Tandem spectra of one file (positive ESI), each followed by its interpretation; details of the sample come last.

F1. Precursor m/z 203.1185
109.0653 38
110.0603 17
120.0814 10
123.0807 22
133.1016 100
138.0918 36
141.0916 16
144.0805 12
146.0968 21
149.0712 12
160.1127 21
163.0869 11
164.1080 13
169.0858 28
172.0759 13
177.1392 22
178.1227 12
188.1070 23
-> Ion formula C12H15N2O+; adduct and structure open. A better scan would help confirm this. Estimated probability 0.90. Elutes at 210 s.
Assigned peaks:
172.0759: C11H10NO+ (loss of CH5N)
164.1080: C10H14NO+ (loss of C2HN)
163.0869: C9H11N2O+ (loss of C3H4)
160.1127: C11H14N+ (loss of HNCO)
149.0712: C8H9N2O+ (loss of C4H6)
146.0968: C10H12N+ (loss of C2H3NO)
144.0805: C10H10N+ (loss of C2H5NO)
138.0918: C8H12NO+ (loss of C4H3N)
133.1016: C10H13+ (loss of C2H2N2O)
123.0807: C8H11O+ (loss of C4H4N2)
120.0814: C8H10N+ (loss of C4H5NO)
110.0603: C6H8NO+ (loss of C6H7N)
109.0653: C7H9O+ (loss of C5H6N2)

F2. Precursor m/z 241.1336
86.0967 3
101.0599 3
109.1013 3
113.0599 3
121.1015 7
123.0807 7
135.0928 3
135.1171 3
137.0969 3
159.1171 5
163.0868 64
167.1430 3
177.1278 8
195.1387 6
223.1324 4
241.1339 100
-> Ion C15H17N2O+, likely [M+H]+ of C15H16N2O; structure open. Estimated probability 0.90. Elutes at 217 s.
Assigned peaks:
241.1339: C15H17N2O+ (precursor)
163.0868: C9H11N2O+ (loss of C6H6)
159.1171: C12H15+ (loss of C3H2N2O)
137.0969: C9H13O+
135.0928: C8H11N2+
123.0807: C8H11O+
121.1015: C9H13+
109.1013: C8H13+
86.0967: C5H12N+

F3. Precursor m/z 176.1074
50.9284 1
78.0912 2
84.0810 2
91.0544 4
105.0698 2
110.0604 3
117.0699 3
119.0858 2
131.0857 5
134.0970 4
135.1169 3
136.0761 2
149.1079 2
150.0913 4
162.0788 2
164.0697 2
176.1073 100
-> Ion C11H14NO+, likely [M+H]+ of C11H13NO; structure open. Estimated probability 0.82. Elutes at 211 s.
Assigned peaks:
176.1073: C11H14NO+ (precursor)
150.0913: C9H12NO+ (loss of C2H2)
136.0761: C8H10NO+ (loss of C3H4)
134.0970: C9H12N+ (loss of C2H2O)
131.0857: C10H11+ (loss of CH3NO)
119.0858: C9H11+ (loss of C2H3NO)
117.0699: C9H9+ (loss of C2H5NO)
110.0604: C6H8NO+ (loss of C5H6)
105.0698: C8H9+ (loss of C3H5NO)
91.0544: C7H7+ (loss of C4H7NO)
84.0810: C5H10N+ (loss of C6H4O)

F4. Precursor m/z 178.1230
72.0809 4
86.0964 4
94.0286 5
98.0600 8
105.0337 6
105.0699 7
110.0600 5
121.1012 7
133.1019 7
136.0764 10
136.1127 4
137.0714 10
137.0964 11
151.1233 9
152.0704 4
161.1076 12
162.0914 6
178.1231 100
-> Best ion formula, uncertain: C11H16NO+. Estimated probability 0.78. Elutes at 212 s.
Assigned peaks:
178.1231: C11H16NO+ (precursor)
162.0914: C10H12NO+ (loss of CH4)
137.0964: C9H13O+ (loss of C2H3N)
136.1127: C9H14N+ (loss of C2H2O)
136.0764: C8H10NO+ (loss of C3H6)
133.1019: C10H13+ (loss of CH3NO)
121.1012: C9H13+ (loss of C2H3NO)
110.0600: C6H8NO+ (loss of C5H8)
105.0699: C8H9+ (loss of C3H7NO)
105.0337: C7H5O+ (loss of C4H11N)
98.0600: C5H8NO+ (loss of C6H8)
94.0286: C5H4NO+ (loss of C6H12)
86.0964: C5H12N+ (loss of C6H4O)
72.0809: C4H10N+

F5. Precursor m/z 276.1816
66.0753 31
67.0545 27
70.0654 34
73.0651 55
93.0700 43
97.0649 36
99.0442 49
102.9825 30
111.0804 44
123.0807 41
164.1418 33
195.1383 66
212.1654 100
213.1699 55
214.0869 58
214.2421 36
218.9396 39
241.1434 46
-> Ion formula C13H26NO5+; adduct and structure open. A better scan would help confirm this. Estimated probability 0.91. Elutes at 217 s.
Assigned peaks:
241.1434: C13H21O4+ (loss of H2O + NH3)
212.1654: C12H22NO2+ (loss of CH2O2 + H2O)
195.1383: C12H19O2+ (loss of CH7NO3)
123.0807: C8H11O+
111.0804: C7H11O+
99.0442: C5H7O2+
97.0649: C6H9O+
93.0700: C7H9+
73.0651: C4H9O+
67.0545: C5H7+

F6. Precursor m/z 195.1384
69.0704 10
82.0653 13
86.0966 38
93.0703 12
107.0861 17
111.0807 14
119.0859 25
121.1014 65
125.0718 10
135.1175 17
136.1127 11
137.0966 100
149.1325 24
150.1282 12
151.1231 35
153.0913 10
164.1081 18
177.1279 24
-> Mass differences fit H2O to 177.1279, C3H6 to 153.0913, CH2O2 to 149.1325, C2H4O2 to 135.1175. Small ions: 151.1231 C9H15N2+, 150.1282 C10H16N+, 149.1325 C11H17+, 137.0966 C9H13O+, 136.1127 C9H14N+, 135.1175 C10H15+, 125.0718 C6H9N2O+, 121.1014 C9H13+, 119.0859 C9H11+, 111.0807 C7H11O+, 107.0861 C8H11+, 93.0703 C7H9+, 86.0966 C5H12N+, 69.0704 C5H9+. Often a marker: 86.0966 (leucine or isoleucine immonium); isomers are possible. No formula scored well. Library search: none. Elutes at 217 s.

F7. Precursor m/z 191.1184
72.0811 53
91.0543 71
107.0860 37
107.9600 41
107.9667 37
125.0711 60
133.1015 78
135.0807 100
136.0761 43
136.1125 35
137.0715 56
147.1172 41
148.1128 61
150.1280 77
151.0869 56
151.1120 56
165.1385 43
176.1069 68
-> Best ion formula, uncertain: C11H15N2O+. Estimated probability 0.63. Elutes at 213 s.
Assigned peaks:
151.1120: C10H15O+ (loss of CN2)
151.0869: C8H11N2O+ (loss of C3H4)
148.1128: C10H14N+ (loss of HNCO)
137.0715: C7H9N2O+ (loss of C4H6)
136.1125: C9H14N+ (loss of C2HNO)
136.0761: C8H10NO+ (loss of C3H5N)
135.0807: C9H11O+ (loss of C2H4N2)
133.1015: C10H13+ (loss of CH2N2O)
125.0711: C6H9N2O+ (loss of C5H6)
107.0860: C8H11+ (loss of C3H4N2O)
91.0543: C7H7+
72.0811: C4H10N+

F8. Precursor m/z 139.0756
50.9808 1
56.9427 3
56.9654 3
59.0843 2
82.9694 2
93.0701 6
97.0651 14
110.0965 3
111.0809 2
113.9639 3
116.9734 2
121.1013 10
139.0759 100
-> Ion formula C8H11O2+; adduct and structure open. A better scan would help confirm this. Elutes at 219 s.

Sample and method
Source: Homo sapiens
Mass spectrometer: Q Exactive
Study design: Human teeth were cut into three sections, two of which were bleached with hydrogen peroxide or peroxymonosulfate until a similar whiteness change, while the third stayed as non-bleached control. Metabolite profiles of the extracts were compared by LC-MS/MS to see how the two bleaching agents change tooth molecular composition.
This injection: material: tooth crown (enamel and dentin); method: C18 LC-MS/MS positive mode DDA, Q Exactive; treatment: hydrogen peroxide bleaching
Title: phase 3 300 human teeth samples
Repository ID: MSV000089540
